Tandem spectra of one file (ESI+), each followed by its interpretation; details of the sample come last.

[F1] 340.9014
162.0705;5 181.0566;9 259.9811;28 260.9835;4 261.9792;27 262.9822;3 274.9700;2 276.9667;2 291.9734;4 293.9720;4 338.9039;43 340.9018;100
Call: Reads as inorganic or metal-containing ion. (p = 0.80). Elutes at 22 s.

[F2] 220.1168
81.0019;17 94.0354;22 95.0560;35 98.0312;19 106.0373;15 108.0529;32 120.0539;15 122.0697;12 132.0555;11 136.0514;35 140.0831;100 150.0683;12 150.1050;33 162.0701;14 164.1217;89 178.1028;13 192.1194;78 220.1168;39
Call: Formula: undetermined. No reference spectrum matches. Elutes at 34 s.

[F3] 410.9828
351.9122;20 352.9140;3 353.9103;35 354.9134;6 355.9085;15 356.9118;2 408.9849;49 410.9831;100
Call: Reads as inorganic or metal-containing ion. (p = 0.80). Elutes at 35 s.

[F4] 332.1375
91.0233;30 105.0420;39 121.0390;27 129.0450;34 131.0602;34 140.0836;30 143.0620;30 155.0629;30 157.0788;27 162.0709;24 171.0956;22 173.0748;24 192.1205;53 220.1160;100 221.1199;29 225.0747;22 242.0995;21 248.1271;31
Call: Fragments with one fitting formula: 131.0602 C8H7N2+, 129.0450 C8H5N2+. Formula: undetermined. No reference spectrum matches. Elutes at 38 s.

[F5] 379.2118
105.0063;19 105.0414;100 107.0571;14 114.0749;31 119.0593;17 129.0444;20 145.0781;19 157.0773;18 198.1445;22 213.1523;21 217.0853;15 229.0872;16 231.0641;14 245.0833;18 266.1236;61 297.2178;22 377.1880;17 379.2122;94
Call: Fragments with one fitting formula: 129.0444 C8H5N2+. Formula: undetermined. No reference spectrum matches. Elutes at 49 s.

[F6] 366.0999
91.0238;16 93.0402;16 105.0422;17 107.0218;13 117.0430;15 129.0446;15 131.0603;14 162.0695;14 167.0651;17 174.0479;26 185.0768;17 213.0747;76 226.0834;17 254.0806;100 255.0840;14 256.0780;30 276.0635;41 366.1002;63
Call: Fragments with one fitting formula: 131.0603 C8H7N2+, 129.0446 C8H5N2+. Formula: undetermined. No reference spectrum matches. Elutes at 52 s.

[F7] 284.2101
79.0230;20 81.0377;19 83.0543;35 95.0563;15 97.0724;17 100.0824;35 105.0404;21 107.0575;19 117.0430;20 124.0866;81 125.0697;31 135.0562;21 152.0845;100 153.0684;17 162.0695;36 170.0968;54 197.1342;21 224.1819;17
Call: Fragments with one fitting formula: 124.0866 C6H10N3+. Formula: undetermined. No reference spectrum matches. Elutes at 53 s.

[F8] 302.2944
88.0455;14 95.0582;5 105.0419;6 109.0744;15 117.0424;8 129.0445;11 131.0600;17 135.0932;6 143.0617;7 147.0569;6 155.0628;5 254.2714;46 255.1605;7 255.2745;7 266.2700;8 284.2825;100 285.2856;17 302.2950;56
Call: Losses from the precursor: H2O to 284.2825. Formula: undetermined. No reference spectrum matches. Elutes at 57 s.

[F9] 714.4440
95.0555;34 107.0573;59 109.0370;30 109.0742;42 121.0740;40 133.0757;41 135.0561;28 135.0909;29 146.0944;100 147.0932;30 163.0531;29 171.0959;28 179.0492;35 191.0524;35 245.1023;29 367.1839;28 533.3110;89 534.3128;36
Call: Fragments with one fitting formula: 133.0757 C8H9N2+. Formula: undetermined. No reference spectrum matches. Elutes at 58 s.

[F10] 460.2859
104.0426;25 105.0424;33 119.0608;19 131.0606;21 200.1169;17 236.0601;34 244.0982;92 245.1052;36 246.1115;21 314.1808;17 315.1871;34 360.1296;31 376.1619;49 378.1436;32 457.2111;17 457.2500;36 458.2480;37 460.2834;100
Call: Fragments with one fitting formula: 131.0606 C8H7N2+, 119.0608 C7H7N2+. Formula: undetermined. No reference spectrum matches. Elutes at 61 s.

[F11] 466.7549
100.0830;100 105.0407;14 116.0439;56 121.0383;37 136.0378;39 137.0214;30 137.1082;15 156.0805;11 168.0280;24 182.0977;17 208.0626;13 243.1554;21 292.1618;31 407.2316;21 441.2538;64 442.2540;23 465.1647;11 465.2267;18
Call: Fragments with one fitting formula: 156.0805 C11H10N+. Formula: undetermined. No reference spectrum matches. Elutes at 75 s.

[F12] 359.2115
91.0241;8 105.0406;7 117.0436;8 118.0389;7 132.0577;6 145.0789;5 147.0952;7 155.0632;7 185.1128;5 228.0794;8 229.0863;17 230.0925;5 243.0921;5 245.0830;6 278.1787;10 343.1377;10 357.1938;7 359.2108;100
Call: Formula: undetermined. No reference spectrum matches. Elutes at 78 s.

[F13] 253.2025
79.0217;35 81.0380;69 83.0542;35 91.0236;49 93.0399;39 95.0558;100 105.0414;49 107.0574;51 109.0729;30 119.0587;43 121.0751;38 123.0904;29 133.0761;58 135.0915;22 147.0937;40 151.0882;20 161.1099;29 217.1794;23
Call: Fragments with one fitting formula: 135.0915 C8H11N2+. Formula: undetermined. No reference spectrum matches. Elutes at 91 s.

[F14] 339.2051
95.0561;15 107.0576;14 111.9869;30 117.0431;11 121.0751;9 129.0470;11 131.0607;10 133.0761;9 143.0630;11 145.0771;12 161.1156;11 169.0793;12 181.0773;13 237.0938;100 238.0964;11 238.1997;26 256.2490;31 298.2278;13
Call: Fragments with one fitting formula: 133.0761 C8H9N2+, 131.0607 C8H7N2+. Formula: undetermined. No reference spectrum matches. Elutes at 93 s.

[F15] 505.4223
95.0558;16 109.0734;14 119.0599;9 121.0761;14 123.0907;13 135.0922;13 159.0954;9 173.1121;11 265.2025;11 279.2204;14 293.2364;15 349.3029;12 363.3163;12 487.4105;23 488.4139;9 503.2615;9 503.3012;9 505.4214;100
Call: Losses from the precursor: H2O to 487.4105. Fragments with one fitting formula: 135.0922 C8H11N2+, 121.0761 C7H9N2+, 119.0599 C7H7N2+. Formula: undetermined. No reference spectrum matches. Elutes at 94 s.

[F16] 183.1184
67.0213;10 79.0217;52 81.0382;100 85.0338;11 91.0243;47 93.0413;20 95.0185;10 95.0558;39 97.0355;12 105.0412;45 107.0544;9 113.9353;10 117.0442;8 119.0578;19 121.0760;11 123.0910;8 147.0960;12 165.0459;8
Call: Losses from the precursor: 2 H2O to 147.0960. Formula: undetermined. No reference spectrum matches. Elutes at 110 s.

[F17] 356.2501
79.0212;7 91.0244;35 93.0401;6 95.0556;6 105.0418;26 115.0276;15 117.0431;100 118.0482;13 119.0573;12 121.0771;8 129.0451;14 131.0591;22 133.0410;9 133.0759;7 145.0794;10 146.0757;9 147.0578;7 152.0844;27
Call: Fragments with one fitting formula: 133.0759 C8H9N2+, 129.0451 C8H5N2+. Formula: undetermined. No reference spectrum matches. Elutes at 124 s.

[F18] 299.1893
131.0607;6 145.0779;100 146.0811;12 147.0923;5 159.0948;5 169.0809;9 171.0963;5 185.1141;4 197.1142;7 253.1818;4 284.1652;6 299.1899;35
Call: Formula: undetermined. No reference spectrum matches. Elutes at 125 s.

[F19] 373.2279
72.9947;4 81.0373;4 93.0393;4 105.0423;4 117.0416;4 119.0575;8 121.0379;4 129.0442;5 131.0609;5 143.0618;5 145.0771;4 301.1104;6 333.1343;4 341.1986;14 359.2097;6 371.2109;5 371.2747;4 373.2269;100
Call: Fragments with one fitting formula: 131.0609 C8H7N2+, 129.0442 C8H5N2+. Formula: undetermined. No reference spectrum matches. Elutes at 138 s.

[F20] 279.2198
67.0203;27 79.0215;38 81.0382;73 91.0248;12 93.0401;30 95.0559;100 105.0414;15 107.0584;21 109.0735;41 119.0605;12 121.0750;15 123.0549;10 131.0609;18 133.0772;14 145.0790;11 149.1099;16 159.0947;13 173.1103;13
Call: Fragments with one fitting formula: 119.0605 C7H7N2+. Formula: undetermined. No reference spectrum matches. Elutes at 146 s.

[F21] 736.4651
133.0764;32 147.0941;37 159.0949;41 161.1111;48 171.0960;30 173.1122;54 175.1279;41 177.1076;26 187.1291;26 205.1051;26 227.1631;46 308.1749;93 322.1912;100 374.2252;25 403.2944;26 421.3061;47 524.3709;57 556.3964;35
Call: Fragments with one fitting formula: 133.0764 C8H9N2+. Formula: undetermined. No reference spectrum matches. Elutes at 181 s.

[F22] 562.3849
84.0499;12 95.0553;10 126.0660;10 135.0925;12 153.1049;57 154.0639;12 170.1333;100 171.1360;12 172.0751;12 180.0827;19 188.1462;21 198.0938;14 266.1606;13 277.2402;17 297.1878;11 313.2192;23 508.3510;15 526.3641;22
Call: Losses from the precursor: 2 H2O to 526.3641, 3 H2O to 508.3510. Fragments with one fitting formula: 126.0660 C5H8N3O+. Formula: undetermined. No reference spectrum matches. Elutes at 182 s.

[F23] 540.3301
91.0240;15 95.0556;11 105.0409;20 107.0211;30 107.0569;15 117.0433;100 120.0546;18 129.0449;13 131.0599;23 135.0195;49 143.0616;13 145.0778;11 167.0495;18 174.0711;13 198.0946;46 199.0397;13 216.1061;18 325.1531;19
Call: Fragments with one fitting formula: 131.0599 C8H7N2+, 129.0449 C8H5N2+. Formula: undetermined. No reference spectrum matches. Elutes at 183 s.

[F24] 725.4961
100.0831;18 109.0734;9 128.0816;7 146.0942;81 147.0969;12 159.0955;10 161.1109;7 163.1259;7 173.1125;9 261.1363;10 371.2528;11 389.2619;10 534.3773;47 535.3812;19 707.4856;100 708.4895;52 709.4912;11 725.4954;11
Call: Losses from the precursor: H2O to 707.4856. Fragments with one fitting formula: 128.0816 C5H10N3O+. Formula: undetermined. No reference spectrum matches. Elutes at 183 s.

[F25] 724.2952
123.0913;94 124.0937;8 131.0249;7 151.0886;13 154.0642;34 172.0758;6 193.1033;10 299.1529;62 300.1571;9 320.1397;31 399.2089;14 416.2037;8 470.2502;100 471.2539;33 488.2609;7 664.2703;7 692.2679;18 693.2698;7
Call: Losses from the precursor: CH4O to 692.2679. Fragments with one fitting formula: 123.0913 C7H11N2+. Formula: undetermined. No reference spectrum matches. Elutes at 205 s.

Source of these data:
Organism or sample type: Moorena bouillonii
Instrument: impact HD
Setting: Guam
Shrimp association: nonshrimp
Extract: dichloromethane-methanol (2:1)
Latitude and longitude as deposited: 13.44 N, 144.64 E
Material: cyanobacterial biomass
Dataset: Moorena bouillonii extracts
